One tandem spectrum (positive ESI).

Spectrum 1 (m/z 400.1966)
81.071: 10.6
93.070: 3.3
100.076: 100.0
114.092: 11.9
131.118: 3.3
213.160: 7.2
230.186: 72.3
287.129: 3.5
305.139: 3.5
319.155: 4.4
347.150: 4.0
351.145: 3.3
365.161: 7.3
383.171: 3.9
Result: Tentative composition C19H30NO8+. This scan alone may not settle the call. Retention 354 s.

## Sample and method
Source given for the study: environmental samples
Acquired on: Q Exactive
Preparation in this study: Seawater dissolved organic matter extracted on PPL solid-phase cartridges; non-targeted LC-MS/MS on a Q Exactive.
Extract: PPL solid-phase extraction
Setting: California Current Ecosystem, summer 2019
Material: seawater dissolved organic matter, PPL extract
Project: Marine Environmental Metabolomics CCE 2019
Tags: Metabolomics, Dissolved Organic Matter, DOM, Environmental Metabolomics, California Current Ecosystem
